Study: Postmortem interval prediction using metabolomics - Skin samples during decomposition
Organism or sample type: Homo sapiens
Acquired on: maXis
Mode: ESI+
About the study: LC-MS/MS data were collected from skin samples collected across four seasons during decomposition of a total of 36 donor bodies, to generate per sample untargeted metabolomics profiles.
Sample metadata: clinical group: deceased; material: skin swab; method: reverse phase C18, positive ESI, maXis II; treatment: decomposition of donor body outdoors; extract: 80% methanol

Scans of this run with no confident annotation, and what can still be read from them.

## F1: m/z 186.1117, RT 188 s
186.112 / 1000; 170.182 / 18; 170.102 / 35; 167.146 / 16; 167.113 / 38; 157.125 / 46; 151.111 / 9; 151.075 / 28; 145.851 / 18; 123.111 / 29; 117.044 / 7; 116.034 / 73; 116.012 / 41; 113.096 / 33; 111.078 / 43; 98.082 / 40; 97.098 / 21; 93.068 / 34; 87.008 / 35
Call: Tentative composition C9H16NO3+. A better scan would help confirm this.

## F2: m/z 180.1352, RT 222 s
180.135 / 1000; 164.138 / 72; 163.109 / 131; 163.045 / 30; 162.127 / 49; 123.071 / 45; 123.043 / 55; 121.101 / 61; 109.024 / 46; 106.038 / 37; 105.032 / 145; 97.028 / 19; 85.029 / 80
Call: Mass differences fit NH3 to 163.109. Formula: undetermined. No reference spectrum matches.

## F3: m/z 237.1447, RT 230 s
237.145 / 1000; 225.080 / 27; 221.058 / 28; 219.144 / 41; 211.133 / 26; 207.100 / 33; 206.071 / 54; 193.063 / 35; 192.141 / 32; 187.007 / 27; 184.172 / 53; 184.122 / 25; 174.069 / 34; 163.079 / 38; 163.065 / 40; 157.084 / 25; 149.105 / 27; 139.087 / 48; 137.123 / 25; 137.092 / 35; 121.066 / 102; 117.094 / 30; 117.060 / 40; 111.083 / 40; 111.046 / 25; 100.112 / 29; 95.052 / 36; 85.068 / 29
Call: Tentative composition C12H22NaO3+. This ion alone may not settle the call.

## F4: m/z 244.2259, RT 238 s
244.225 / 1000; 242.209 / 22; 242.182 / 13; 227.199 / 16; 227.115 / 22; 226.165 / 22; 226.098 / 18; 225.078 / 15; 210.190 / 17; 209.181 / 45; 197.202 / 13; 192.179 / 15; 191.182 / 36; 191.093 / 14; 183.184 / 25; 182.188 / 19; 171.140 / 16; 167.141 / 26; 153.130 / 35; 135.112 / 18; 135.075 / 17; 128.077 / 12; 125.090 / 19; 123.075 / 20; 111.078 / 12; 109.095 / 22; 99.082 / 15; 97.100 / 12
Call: Tentative composition C14H30NO2+.

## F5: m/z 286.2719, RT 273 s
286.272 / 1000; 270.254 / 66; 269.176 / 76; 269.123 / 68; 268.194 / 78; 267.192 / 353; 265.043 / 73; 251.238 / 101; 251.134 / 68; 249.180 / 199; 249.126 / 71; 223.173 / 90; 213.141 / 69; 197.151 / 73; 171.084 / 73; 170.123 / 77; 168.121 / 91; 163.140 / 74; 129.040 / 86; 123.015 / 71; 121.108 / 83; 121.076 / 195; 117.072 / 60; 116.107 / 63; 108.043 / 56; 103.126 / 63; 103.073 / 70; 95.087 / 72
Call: Mass differences fit H2O + NH3 to 251.238. Formula: undetermined. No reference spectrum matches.

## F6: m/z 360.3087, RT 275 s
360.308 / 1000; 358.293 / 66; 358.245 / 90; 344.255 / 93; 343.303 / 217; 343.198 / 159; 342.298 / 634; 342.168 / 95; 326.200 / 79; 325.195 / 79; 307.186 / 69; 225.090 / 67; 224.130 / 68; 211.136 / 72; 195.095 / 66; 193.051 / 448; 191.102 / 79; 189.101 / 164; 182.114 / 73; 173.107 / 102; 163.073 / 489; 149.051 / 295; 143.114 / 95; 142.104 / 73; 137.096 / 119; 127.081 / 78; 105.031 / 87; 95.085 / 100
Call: Mass differences fit H2O to 342.298. Formula: undetermined. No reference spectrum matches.

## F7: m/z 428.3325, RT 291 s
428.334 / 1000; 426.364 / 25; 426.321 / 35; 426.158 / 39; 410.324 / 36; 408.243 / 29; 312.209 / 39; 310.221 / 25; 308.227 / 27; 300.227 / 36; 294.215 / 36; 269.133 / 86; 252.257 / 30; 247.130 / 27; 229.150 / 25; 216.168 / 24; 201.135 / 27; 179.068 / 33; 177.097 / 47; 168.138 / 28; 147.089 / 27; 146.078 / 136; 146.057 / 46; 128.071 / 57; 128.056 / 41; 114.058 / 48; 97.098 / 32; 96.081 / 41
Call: Mass differences fit H2O to 410.324. Fragments with one fitting formula: 96.081 C6H10N+. Formula: undetermined. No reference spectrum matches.

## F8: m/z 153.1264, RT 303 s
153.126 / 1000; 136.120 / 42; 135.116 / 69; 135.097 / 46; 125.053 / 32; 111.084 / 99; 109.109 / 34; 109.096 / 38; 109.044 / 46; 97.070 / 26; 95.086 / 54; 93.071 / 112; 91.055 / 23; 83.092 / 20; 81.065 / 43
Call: Ion C10H17O+, likely [M+H]+ of C10H16O; structure open.

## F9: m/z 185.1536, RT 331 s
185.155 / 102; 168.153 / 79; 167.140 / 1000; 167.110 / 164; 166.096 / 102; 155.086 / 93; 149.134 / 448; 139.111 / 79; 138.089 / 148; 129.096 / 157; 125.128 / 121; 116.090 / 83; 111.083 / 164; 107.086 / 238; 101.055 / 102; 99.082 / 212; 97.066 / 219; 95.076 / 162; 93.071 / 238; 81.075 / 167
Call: Composition C11H21O2+; not identified further.

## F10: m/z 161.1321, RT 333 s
161.131 / 1000 [C12H17+ precursor]; 133.094 / 48; 119.086 / 134 [C9H11+]; 105.072 / 256 [C8H9+]; 105.034 / 77; 91.050 / 79; 81.032 / 68
Call: Tentative composition C12H17+.

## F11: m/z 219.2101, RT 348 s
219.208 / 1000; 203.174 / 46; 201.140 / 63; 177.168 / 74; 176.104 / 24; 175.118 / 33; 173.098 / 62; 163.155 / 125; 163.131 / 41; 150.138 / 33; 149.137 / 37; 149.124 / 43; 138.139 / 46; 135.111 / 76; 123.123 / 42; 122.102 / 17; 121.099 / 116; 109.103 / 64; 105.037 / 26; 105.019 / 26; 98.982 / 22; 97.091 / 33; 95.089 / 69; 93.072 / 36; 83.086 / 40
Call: Fragments with one fitting formula: 93.072 C7H9+, 83.086 C6H11+. Formula: undetermined. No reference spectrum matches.

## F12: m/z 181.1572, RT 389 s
181.158 / 1000 [C12H21O+ precursor]; 164.155 / 101; 163.147 / 590 [C12H19+]; 163.102 / 39; 139.144 / 64; 135.120 / 56; 125.080 / 12; 122.097 / 49; 121.103 / 94 [C9H13+]; 112.077 / 16; 111.076 / 59; 109.099 / 42; 107.093 / 51; 97.099 / 141; 97.045 / 71; 95.077 / 24
Call: Tentative composition C12H21O+. Possibly formed in the source.

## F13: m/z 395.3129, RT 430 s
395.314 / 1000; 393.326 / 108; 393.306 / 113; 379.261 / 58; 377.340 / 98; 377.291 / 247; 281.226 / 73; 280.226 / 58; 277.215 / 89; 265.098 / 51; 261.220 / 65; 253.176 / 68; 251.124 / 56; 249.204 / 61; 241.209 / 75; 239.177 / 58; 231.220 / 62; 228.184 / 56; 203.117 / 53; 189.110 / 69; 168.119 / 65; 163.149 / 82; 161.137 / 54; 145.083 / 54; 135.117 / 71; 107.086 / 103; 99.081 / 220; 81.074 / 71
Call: Fragments with one fitting formula: 163.149 C12H19+. Formula: undetermined. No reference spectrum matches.

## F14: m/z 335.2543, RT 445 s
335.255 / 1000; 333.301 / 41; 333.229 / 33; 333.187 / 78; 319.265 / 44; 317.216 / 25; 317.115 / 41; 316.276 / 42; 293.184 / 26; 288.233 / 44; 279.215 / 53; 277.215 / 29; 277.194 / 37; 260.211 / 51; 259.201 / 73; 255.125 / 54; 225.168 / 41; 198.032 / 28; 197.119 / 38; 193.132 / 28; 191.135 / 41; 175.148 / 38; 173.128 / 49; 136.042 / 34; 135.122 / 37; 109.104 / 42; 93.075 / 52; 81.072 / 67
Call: Tentative composition C19H36NaO3+. This ion alone may not settle the call.

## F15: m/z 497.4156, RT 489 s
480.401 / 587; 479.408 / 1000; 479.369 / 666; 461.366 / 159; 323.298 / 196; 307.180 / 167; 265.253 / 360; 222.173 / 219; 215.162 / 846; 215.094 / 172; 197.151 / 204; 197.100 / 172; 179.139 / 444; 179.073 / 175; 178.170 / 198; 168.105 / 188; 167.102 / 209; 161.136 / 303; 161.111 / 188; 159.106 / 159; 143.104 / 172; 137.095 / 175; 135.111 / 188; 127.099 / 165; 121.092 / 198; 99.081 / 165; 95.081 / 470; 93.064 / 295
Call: Mass differences fit H2O to 479.408. Fragments with one fitting formula: 135.111 C5H15N2O2+. Formula: undetermined. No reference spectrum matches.

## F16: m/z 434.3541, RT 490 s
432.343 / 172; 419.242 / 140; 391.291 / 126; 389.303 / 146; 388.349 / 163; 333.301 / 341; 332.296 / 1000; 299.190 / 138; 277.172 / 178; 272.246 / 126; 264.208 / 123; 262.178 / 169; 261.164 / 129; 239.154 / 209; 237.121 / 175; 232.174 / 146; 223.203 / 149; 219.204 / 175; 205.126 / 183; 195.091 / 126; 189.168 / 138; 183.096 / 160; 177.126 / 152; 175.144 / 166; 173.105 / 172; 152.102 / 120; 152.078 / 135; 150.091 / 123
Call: Mass differences fit CH2O2 to 388.349. Formula candidates: C22H48N3O5+, score 0.09. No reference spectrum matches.

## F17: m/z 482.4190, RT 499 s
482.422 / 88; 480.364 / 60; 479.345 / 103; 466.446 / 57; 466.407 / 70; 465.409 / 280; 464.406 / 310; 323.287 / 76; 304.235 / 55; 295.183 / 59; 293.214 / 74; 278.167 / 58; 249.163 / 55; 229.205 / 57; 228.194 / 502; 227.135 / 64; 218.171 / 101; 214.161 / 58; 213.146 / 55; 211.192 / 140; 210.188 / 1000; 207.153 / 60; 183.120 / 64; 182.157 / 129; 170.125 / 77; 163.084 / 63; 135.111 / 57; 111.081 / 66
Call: Formula candidates: C29H56NO4+, score 0.86. The first would be C29H55NO4 as [M+H]+. Under C29H56NO4+: peaks explained: 464.406 C29H54NO3+, 228.194 C13H26NO2+, 214.161 C15H20N+, 210.188 C13H24NO+, 111.081 C7H11O+. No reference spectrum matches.
